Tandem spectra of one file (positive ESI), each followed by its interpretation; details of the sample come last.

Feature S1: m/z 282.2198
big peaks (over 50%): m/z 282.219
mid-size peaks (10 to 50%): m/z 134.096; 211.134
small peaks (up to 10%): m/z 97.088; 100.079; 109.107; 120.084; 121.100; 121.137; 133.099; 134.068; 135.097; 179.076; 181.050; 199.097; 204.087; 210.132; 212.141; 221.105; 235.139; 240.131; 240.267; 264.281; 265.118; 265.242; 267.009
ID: C20H28N+; most likely C20H27N as [M+H]+. No structure assigned. This scan alone may not settle the call. Elutes at 9.8 min.
Chance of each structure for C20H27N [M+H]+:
N-phenyl-4-(2,4,4-trimethylpentan-2-yl)aniline, CC(C)(C)CC(C)(C)c1ccc(Nc2ccccc2)cc1: 26%
DBDPA, CC(C)(C)c1ccc(Nc2ccc(C(C)(C)C)cc2)cc1: 3%
not listed: 71%
Peak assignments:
134.096 = C9H12N+
211.134 = C15H17N+•
212.141 = C15H18N+ (loss of C5H10)
282.219 = C20H28N+ (precursor)

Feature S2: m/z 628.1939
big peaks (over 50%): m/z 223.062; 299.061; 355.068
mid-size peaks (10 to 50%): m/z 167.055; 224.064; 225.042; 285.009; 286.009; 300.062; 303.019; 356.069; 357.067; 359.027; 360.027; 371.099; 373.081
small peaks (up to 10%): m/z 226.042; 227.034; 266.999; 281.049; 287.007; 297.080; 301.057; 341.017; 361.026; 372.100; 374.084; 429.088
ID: Likely siloxane background ion. Elutes at 10.1 min.

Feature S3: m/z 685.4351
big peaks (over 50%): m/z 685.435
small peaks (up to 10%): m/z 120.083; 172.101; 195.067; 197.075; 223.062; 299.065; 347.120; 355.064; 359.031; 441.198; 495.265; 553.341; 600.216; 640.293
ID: Best ion formula, uncertain: C42H63NaO4P+. Another ion of the same compound would help confirm this. Elutes at 10.1 min.

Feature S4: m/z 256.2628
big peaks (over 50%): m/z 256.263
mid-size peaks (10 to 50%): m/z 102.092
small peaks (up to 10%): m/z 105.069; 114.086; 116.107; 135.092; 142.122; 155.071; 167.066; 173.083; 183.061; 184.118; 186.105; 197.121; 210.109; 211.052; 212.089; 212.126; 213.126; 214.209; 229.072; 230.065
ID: Best ion formula, uncertain: C16H34NO+. Elutes at 10.1 min.

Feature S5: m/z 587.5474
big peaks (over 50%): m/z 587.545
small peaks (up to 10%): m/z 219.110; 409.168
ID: The ion is C36H72N2NaO2+. Another ion of the same compound would help confirm this. Elutes at 10.2 min.

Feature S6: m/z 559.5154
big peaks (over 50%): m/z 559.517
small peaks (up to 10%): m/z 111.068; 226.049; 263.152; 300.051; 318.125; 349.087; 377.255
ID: The ion is C34H68N2NaO2+. Another ion of the same compound would help confirm this. Elutes at 10.3 min.

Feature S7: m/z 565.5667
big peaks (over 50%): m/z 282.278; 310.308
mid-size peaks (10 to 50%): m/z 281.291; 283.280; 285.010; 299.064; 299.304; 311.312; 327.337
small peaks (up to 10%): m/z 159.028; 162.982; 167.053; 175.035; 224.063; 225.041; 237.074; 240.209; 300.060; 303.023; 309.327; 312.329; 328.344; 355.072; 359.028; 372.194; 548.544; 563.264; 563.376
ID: [M+H]+ of C36H72N2O2; probably N-[2-(hexadecanoylamino)ethyl]octadecanamide, CCCCCCCCCCCCCCCCCC(=O)NCCNC(=O)CCCCCCCCCCCCCCC or a near isomer. Likely class: Fatty Acyls. This scan alone may not settle the call. Elutes at 10.4 min.
Chance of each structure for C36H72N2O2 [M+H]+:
N-[2-(hexadecanoylamino)ethyl]octadecanamide, CCCCCCCCCCCCCCCCCC(=O)NCCNC(=O)CCCCCCCCCCCCCCC: 74%
not listed: 26%
Peak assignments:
282.278 = C18H36NO+
299.304 = C18H39N2O+
309.327 = C20H41N2+
310.308 = C20H40NO+
327.337 = C20H43N2O+

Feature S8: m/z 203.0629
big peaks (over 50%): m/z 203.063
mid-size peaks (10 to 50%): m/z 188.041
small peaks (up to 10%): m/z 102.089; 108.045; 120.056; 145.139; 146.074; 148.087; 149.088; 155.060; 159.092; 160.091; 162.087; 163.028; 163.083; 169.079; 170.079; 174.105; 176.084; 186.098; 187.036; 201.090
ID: C11H11N2S+; most likely C11H10N2S as [M+H]+. No structure assigned. Elutes at 10.4 min.

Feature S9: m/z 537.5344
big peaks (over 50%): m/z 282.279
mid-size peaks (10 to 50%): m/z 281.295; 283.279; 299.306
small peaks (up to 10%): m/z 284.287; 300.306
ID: Tentatively N-[2-(hexadecanoylamino)ethyl]hexadecanamide, CCCCCCCCCCCCCCCC(=O)NCCNC(=O)CCCCCCCCCCCCCCC or a related isomer (C34H68N2O2, [M+H]+). Elutes at 10.4 min.
Chance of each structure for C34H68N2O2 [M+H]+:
N-[2-(hexadecanoylamino)ethyl]hexadecanamide, CCCCCCCCCCCCCCCC(=O)NCCNC(=O)CCCCCCCCCCCCCCC: 68%
not listed: 32%
Peak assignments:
281.295 = C18H37N2+
282.279 = C18H36NO+
299.306 = C18H39N2O+

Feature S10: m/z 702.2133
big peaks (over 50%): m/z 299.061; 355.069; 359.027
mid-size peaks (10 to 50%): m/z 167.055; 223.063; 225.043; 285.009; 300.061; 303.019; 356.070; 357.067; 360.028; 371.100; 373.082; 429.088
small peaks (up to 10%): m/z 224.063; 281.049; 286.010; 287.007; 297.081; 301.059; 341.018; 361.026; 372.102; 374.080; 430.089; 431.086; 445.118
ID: Likely siloxane background ion. Elutes at 10.6 min.

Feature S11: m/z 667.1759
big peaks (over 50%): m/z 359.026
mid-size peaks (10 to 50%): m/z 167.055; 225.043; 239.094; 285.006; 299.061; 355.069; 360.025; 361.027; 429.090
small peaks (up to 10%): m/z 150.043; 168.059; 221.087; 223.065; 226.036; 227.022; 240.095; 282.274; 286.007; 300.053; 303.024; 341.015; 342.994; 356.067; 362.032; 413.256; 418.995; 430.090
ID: Likely siloxane background ion. Elutes at 10.6 min.

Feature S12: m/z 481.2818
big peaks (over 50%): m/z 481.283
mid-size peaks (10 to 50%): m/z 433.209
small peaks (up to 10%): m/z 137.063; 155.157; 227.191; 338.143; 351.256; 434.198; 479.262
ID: Best ion formula, uncertain: C28H43NaO3P+. Another ion of the same compound would help confirm this. Elutes at 10.7 min.

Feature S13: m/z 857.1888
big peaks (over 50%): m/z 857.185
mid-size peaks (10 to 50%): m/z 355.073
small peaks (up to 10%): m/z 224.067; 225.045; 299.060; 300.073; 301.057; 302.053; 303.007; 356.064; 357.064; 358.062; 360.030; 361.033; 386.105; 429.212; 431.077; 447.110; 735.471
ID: Likely siloxane background ion. This scan alone may not settle the call. Elutes at 10.7 min.

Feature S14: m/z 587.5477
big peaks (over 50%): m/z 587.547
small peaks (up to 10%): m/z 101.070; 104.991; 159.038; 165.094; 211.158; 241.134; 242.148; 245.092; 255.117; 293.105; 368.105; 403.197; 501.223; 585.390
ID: Best ion formula, uncertain: C36H72N2NaO2+. Another ion of the same compound would help confirm this. Elutes at 10.7 min.

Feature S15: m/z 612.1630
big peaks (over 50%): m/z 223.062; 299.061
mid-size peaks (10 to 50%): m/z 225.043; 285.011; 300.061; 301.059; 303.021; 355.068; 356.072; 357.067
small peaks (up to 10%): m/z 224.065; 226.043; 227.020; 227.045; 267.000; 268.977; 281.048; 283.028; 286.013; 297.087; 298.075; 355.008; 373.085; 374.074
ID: Likely siloxane background ion. Elutes at 10.9 min.

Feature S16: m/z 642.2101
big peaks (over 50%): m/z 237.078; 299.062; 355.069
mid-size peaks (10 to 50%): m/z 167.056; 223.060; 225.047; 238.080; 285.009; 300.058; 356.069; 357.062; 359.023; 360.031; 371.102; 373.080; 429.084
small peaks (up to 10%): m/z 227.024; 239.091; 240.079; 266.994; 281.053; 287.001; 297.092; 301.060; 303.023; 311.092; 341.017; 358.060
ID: Likely siloxane background ion. Elutes at 10.9 min.

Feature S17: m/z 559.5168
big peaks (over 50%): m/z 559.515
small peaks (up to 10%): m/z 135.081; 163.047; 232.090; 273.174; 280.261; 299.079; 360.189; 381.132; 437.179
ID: The ion is C34H68N2NaO2+. Another ion of the same compound would help confirm this. Elutes at 11.0 min.

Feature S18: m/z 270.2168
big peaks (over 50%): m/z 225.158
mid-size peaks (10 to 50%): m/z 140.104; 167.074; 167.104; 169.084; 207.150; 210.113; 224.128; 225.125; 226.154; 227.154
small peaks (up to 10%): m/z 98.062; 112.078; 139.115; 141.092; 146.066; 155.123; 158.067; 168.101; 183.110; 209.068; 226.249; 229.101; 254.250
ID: The ion is C14H28N3O2+. This scan alone may not settle the call. Elutes at 11.0 min.
Peak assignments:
167.104 = C8H13N3O+•
168.101 = C9H14NO2+
225.158 = C12H21N2O2+ (loss of C2H7N)
226.154 = C11H20N3O2+ (loss of C3H8)

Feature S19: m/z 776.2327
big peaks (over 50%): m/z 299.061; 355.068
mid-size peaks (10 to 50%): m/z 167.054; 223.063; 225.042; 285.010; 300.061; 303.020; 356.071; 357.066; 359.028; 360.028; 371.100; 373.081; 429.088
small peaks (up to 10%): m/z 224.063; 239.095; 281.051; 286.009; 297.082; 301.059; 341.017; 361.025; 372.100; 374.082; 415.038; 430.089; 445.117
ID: Likely siloxane background ion. Elutes at 11.1 min.

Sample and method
Mass spectrometer: maXis
Study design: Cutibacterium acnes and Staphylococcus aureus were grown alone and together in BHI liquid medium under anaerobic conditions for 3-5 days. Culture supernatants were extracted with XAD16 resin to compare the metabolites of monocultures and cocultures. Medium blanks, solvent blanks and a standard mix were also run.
Run details: run type: blank; method: C18 reversed phase, ESI positive, maXis Q-TOF
Data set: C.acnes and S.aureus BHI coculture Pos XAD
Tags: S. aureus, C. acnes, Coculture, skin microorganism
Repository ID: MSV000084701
